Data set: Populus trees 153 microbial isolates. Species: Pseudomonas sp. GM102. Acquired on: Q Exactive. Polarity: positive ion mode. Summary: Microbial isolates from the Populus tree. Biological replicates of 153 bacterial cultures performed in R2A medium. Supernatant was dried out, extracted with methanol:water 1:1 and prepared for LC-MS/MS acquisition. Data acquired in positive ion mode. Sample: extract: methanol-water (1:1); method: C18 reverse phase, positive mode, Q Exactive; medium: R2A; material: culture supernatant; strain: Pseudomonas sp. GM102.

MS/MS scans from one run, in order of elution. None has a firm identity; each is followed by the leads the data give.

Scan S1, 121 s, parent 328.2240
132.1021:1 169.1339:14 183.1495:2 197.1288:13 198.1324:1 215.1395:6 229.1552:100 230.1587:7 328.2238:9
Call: Tentatively Diprotin B, CC(C)CC(NC(=O)C1CCCN1C(=O)C(N)C(C)C)C(=O)O or a related isomer (C16H29N3O4, [M+H]+). Likely class: Carboxylic acids and derivatives.
Ranked candidates for C16H29N3O4 [M+H]+: Diprotin B, CC(C)CC(NC(=O)C1CCCN1C(=O)C(N)C(C)C)C(=O)O 0.40; CCC(C)C(NC(=O)C1CCCN1C(=O)C(N)C(C)C)C(=O)O 0.31; not listed 0.29
Assigned peaks: 169.1339 C9H17N2O+; 197.1288 C10H17N2O2+; 215.1395 C10H19N2O3+; 229.1552 C11H21N2O3+ loss of C5H9NO; 328.2238 C16H30N3O4+ precursor

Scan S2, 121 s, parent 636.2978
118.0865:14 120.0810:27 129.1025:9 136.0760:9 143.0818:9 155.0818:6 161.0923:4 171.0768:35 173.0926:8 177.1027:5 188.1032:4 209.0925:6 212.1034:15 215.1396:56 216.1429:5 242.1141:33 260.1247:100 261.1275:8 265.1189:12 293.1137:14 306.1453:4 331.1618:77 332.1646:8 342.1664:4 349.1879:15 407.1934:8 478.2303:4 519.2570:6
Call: C28H42N7O10+; most likely C28H41N7O10 as [M+H]+. No structure assigned. This scan alone may not settle the call.
Assigned peaks: 118.0865 C5H12NO2+; 136.0760 C8H10NO+; 143.0818 C6H11N2O2+; 155.0818 C7H11N2O2+; 161.0923 C6H13N2O3+; 171.0768 C7H11N2O3+; 173.0926 C7H13N2O3+; 177.1027 C10H13N2O+; 188.1032 C7H14N3O3+; 209.0925 C10H13N2O3+; 212.1034 C9H14N3O3+; 215.1396 C10H19N2O3+; 242.1141 C10H16N3O4+; 331.1618 C13H23N4O6+; 349.1879 C17H25N4O4+; 407.1934 C19H27N4O6+; 478.2303 C22H32N5O7+; 519.2570 C24H35N6O7+

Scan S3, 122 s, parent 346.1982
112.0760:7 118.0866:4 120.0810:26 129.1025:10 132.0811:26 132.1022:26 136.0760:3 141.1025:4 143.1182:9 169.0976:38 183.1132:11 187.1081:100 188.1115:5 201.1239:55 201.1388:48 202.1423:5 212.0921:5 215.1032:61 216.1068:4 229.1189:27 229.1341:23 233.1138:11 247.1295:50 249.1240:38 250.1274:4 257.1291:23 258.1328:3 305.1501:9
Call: Tentatively Ile-Asp-Val, CCC(C)C(N)C(=O)NC(CC(=O)O)C(=O)NC(C(=O)O)C(C)C or a related isomer (C15H27N3O6, [M+H]+). Likely class: Polypeptides.
Assigned peaks: 112.0760 C6H10NO+; 118.0866 C5H12NO2+; 132.0811 C9H10N+; 132.1022 C6H14NO2+; 143.1182 C7H15N2O+; 169.0976 C8H13N2O2+; 183.1132 C9H15N2O2+; 187.1081 C8H15N2O3+; 201.1239 C9H17N2O3+; 201.1388 C13H17N2+; 212.0921 C10H14NO4+; 215.1032 C9H15N2O4+; 229.1189 C10H17N2O4+; 229.1341 C14H17N2O+; 233.1138 C9H17N2O5+; 247.1295 C10H19N2O5+ loss of C5H9NO; 249.1240 C13H17N2O3+ loss of C2H11NO3; 257.1291 C15H17N2O2+ loss of H11NO4

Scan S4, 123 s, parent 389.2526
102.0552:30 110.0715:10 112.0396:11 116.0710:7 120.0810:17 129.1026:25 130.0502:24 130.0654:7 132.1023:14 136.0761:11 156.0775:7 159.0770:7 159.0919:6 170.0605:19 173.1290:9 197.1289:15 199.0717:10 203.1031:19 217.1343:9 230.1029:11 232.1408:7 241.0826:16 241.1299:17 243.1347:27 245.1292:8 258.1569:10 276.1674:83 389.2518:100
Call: Ion formula probably C16H33N6O5+.
Assigned peaks: 102.0552 C4H8NO2+; 110.0715 C5H8N3+; 112.0396 C5H6NO2+; 116.0710 C5H10NO2+; 130.0502 C5H8NO3+; 130.0654 C9H8N+; 132.1023 C6H14NO2+; 136.0761 C8H10NO+; 156.0775 C6H10N3O2+; 159.0770 C6H11N2O3+; 159.0919 C10H11N2+; 170.0605 C11H8NO+; 173.1290 C8H17N2O2+; 197.1289 C10H17N2O2+; 199.0717 C8H11N2O4+; 203.1031 C8H15N2O4+; 217.1343 C13H17N2O+; 230.1029 C10H16NO5+; 232.1408 C8H18N5O3+; 241.1299 C10H17N4O3+; 243.1347 C11H19N2O4+; 245.1292 C14H17N2O2+; 258.1569 C10H20N5O3+; 276.1674 C10H22N5O4+; 389.2518 C16H33N6O5+ precursor

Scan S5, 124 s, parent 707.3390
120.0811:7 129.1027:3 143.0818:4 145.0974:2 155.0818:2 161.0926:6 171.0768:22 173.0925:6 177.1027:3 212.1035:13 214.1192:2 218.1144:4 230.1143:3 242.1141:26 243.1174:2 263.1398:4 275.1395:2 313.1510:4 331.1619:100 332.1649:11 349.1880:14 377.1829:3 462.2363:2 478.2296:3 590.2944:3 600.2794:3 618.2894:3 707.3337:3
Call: Low-mass fragments fit 173.0925 C7H13N2O3+, 171.0768 C7H11N2O3+, 161.0926 C6H13N2O3+. No confident formula. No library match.

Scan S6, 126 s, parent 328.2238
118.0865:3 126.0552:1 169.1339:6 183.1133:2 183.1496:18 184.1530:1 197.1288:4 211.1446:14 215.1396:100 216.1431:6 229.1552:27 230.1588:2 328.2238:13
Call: Tentatively CCC(C)C(NC(=O)C1CCCN1C(=O)C(N)C(C)C)C(=O)O or a related isomer (C16H29N3O4, [M+H]+).
Ranked candidates for C16H29N3O4 [M+H]+: Ile-Pro-Val, CCC(C)C(N)C(=O)N1CCCC1C(=O)NC(C(=O)O)C(C)C 0.28; Leu-Pro-Val, CC(C)CC(N)C(=O)N1CCCC1C(=O)NC(C(=O)O)C(C)C 0.14; Diprotin B, CC(C)CC(NC(=O)C1CCCN1C(=O)C(N)C(C)C)C(=O)O 0.08; CCC(C)C(NC(=O)C1CCCN1C(=O)C(N)C(C)C)C(=O)O 0.06; not listed 0.44
Assigned peaks: 169.1339 C9H17N2O+; 183.1496 C10H19N2O+; 211.1446 C11H19N2O2+; 215.1396 C10H19N2O3+; 229.1552 C11H21N2O3+ loss of C5H9NO; 328.2238 C16H30N3O4+ precursor

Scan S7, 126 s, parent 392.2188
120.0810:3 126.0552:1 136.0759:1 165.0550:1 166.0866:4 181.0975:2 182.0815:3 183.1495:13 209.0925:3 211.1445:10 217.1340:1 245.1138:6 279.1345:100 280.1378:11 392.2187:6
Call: Tentatively Ile-Pro-Tyr, CCC(C)C(N)C(=O)N1CCCC1C(=O)NC(Cc1ccc(O)cc1)C(=O)O or a related isomer (C20H29N3O5, [M+H]+). Likely class: Carboxylic acids and derivatives.
Ranked candidates for C20H29N3O5 [M+H]+: Ile-Pro-Tyr, CCC(C)C(N)C(=O)N1CCCC1C(=O)NC(Cc1ccc(O)cc1)C(=O)O 0.16; Leu-Pro-Tyr, CC(C)CC(N)C(=O)N1CCCC1C(=O)NC(Cc1ccc(O)cc1)C(=O)O 0.11; not listed 0.73
Assigned peaks: 183.1495 C10H19N2O+; 211.1445 C11H19N2O2+; 245.1138 C10H17N2O5+; 279.1345 C14H19N2O4+; 392.2187 C20H30N3O5+ precursor

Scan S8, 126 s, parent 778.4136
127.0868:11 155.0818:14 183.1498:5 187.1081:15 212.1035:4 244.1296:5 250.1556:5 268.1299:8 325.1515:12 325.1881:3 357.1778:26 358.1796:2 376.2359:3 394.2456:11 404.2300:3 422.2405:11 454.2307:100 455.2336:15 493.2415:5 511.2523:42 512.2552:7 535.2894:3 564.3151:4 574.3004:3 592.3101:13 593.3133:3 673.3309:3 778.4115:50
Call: C35H56N9O11+; most likely C35H55N9O11 as [M+H]+. No structure assigned.
Ranked candidates for C35H55N9O11 [M+H]+: CC(C)CC(NC(=O)C1CCCN1C(=O)CN)C(=O)NCC(=O)N1CCCC1C(=O)N1CC(O)CC1C(=O)NCC(=O)N1CCCC1C(=O)NC(C)C(=O)O (in silico) 0.11; not listed 0.89
Assigned peaks: 127.0868 C6H11N2O+; 155.0818 C7H11N2O2+; 183.1498 C10H19N2O+; 187.1081 C8H15N2O3+; 244.1296 C10H18N3O4+; 250.1556 C13H20N3O2+; 778.4115 C35H56N9O11+ precursor

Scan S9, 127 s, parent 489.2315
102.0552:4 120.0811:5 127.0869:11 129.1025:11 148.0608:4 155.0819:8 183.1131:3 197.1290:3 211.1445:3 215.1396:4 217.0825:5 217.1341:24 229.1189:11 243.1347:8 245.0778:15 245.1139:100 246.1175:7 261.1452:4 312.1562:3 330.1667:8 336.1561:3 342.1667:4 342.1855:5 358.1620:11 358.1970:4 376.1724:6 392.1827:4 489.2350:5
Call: Ion formula probably C22H34N4NaO7+. Another ion of the same compound would help confirm this.
Assigned peaks: 127.0869 C6H11N2O+; 155.0819 C7H11N2O2+; 217.0825 C8H13N2O5+; 217.1341 C13H17N2O+; 229.1189 C10H17N2O4+; 243.1347 C11H19N2O4+; 245.1139 C10H17N2O5+; 358.1970 C16H28N3O6+; 376.1724 C18H27NNaO6+; 392.1827 C19H26N3O6+ loss of C3H8NNaO; 489.2350 C22H34N4NaO7+ precursor

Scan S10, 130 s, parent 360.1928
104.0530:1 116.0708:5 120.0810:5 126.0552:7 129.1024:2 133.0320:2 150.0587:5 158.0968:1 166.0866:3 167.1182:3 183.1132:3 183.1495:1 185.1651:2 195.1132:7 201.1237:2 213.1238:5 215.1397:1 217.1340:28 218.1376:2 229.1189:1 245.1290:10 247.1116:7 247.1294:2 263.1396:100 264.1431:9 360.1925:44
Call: Tentatively Pro-Pro-Phe, O=C(O)C(Cc1ccccc1)NC(=O)C1CCCN1C(=O)C1CCCN1 or a related isomer (C19H25N3O4, [M+H]+). Likely class: Polypeptides.
Ranked candidates for C19H25N3O4 [M+H]+: Pro-Pro-Phe, O=C(O)C(Cc1ccccc1)NC(=O)C1CCCN1C(=O)C1CCCN1 0.55; Pro-Phe-Pro, O=C(NC(Cc1ccccc1)C(=O)N1CCCC1C(=O)O)C1CCCN1 0.07; Phe-Pro-Pro, NC(Cc1ccccc1)C(=O)N1CCCC1C(=O)N1CCCC1C(=O)O 0.03; not listed 0.35
Assigned peaks: 116.0708 C5H10NO2+; 126.0552 C6H8NO2+; 195.1132 C10H15N2O2+; 213.1238 C10H17N2O3+; 217.1340 C13H17N2O+; 245.1290 C14H17N2O2+; 247.1116 C18H15O+; 263.1396 C14H19N2O3+ loss of C5H7NO; 360.1925 C19H26N3O4+ precursor

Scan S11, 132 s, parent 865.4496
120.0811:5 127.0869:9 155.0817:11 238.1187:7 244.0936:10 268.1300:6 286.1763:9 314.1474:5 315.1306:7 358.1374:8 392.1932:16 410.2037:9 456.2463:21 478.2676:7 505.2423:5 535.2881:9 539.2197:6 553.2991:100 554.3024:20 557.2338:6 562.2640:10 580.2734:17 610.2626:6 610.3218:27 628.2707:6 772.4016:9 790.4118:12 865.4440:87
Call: Low-mass fragments fit 155.0817 C7H11N2O2+, 127.0869 C6H11N2O+. No confident formula. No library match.

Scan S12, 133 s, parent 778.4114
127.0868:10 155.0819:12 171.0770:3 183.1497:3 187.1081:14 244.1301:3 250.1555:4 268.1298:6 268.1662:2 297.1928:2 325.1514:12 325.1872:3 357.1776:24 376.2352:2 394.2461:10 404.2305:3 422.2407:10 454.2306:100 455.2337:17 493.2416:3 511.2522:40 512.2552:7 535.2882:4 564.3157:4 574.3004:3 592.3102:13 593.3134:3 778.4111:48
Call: C35H56N9O11+; most likely C35H55N9O11 as [M+H]+. No structure assigned.
Ranked candidates for C35H55N9O11 [M+H]+: CC(C)CC(NC(=O)C1CCCN1C(=O)CN)C(=O)NCC(=O)N1CCCC1C(=O)N1CC(O)CC1C(=O)NCC(=O)N1CCCC1C(=O)NC(C)C(=O)O (in silico) 0.11; not listed 0.89
Assigned peaks: 127.0868 C6H11N2O+; 155.0819 C7H11N2O2+; 187.1081 C8H15N2O3+; 778.4111 C35H56N9O11+ precursor

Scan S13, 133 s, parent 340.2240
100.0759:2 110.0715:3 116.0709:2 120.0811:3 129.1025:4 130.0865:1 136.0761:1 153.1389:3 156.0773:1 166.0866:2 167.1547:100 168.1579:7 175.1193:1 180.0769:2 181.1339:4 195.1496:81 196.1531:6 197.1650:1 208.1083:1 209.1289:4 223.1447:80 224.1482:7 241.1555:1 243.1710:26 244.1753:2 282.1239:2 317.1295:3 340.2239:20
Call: Ion formula probably C17H30N3O4+.
Assigned peaks: 167.1547 C10H19N2+; 181.1339 C10H17N2O+; 195.1496 C11H19N2O+; 209.1289 C11H17N2O2+; 223.1447 C12H19N2O2+; 243.1710 C12H23N2O3+ loss of C5H7NO; 340.2239 C17H30N3O4+ precursor

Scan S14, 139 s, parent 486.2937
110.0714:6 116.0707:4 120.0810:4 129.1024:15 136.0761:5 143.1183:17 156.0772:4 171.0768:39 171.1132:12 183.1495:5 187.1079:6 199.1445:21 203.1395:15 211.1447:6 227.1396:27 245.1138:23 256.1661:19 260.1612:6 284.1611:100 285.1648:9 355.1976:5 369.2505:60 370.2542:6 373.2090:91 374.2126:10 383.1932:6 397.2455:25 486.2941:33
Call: C22H40N5O7+; most likely C22H39N5O7 as [M+H]+. No structure assigned.
Assigned peaks: 110.0714 C5H8N3+; 116.0707 C5H10NO2+; 136.0761 C8H10NO+; 143.1183 C7H15N2O+; 156.0772 C6H10N3O2+; 171.0768 C7H11N2O3+; 171.1132 C8H15N2O2+; 183.1495 C10H19N2O+; 187.1079 C8H15N2O3+; 199.1445 C10H19N2O2+; 203.1395 C9H19N2O3+; 211.1447 C11H19N2O2+; 227.1396 C11H19N2O3+; 245.1138 C10H17N2O5+; 256.1661 C12H22N3O3+; 260.1612 C11H22N3O4+; 284.1611 C13H22N3O4+; 355.1976 C16H27N4O5+; 369.2505 C18H33N4O4+; 373.2090 C16H29N4O6+; 383.1932 C17H27N4O6+; 397.2455 C19H33N4O5+ loss of C3H7NO2; 486.2941 C22H40N5O7+ precursor

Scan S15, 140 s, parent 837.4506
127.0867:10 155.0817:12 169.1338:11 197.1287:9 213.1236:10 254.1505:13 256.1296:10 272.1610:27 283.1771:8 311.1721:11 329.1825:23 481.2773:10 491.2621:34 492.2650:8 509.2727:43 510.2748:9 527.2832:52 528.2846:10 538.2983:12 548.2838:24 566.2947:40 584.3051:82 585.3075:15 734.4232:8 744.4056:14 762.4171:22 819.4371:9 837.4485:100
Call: Ion formula probably C42H61N8O10+. Another ion of the same compound would help confirm this.
Assigned peaks: 127.0867 C6H11N2O+; 155.0817 C7H11N2O2+; 169.1338 C9H17N2O+; 197.1287 C10H17N2O2+; 213.1236 C10H17N2O3+; 254.1505 C12H20N3O3+; 256.1296 C11H18N3O4+; 283.1771 C13H23N4O3+; 509.2727 C23H37N6O7+; 527.2832 C23H39N6O8+; 538.2983 C24H40N7O7+; 584.3051 C25H42N7O9+; 734.4232 C39H56N7O7+; 762.4171 C40H56N7O8+ loss of C2H5NO2; 837.4485 C42H61N8O10+ precursor

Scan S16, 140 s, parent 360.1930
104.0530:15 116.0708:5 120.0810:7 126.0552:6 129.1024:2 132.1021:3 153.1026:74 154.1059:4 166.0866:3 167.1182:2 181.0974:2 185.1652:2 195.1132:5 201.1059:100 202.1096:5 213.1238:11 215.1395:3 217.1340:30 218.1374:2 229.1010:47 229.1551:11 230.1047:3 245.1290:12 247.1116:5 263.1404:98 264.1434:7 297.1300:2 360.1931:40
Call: Ion formula C19H26N3O4+; adduct and structure open. May be an in-source fragment.

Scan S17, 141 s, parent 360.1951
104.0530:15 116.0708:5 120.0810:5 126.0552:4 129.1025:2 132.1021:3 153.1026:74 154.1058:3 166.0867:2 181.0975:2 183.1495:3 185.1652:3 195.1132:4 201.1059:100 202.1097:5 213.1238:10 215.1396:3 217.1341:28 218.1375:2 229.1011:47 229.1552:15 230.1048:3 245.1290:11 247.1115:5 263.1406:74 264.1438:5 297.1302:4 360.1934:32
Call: C16H30N3O4S+; most likely C16H29N3O4S as [M+H]+. No structure assigned.
Assigned peaks: 104.0530 C4H10NS+; 116.0708 C5H10NO2+; 126.0552 C6H8NO2+; 153.1026 C8H13N2O+; 201.1059 C9H17N2OS+; 213.1238 C10H17N2O3+; 217.1341 C13H17N2O+; 229.1011 C10H17N2O2S+; 229.1552 C11H21N2O3+; 245.1290 C14H17N2O2+; 247.1115 C10H19N2O3S+; 360.1934 C16H30N3O4S+ precursor

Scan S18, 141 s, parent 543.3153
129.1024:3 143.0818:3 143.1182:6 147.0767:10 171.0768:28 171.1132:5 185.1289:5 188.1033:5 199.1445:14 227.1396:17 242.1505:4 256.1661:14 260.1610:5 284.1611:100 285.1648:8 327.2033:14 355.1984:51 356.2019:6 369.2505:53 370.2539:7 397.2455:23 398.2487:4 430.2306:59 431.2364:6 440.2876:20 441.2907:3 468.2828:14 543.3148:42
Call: C24H43N6O8+; most likely C24H42N6O8 as [M+H]+. No structure assigned.
Assigned peaks: 143.1182 C7H15N2O+; 147.0767 C5H11N2O3+; 171.0768 C7H11N2O3+; 171.1132 C8H15N2O2+; 185.1289 C9H17N2O2+; 188.1033 C7H14N3O3+; 199.1445 C10H19N2O2+; 227.1396 C11H19N2O3+; 242.1505 C11H20N3O3+; 256.1661 C12H22N3O3+; 260.1610 C11H22N3O4+; 284.1611 C13H22N3O4+; 327.2033 C15H27N4O4+; 355.1984 C16H27N4O5+; 369.2505 C18H33N4O4+; 397.2455 C19H33N4O5+; 430.2306 C18H32N5O7+; 440.2876 C21H38N5O5+; 468.2828 C22H38N5O6+ loss of C2H5NO2; 543.3148 C24H43N6O8+ precursor

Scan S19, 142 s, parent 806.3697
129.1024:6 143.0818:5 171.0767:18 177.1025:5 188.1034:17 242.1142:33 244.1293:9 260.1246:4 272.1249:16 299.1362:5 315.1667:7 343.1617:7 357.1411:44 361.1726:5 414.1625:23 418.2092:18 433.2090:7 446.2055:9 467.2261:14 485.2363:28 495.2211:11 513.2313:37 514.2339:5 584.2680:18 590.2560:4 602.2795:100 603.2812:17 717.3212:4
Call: Low-mass fragments fit 171.0767 C7H11N2O3+. No confident formula. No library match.
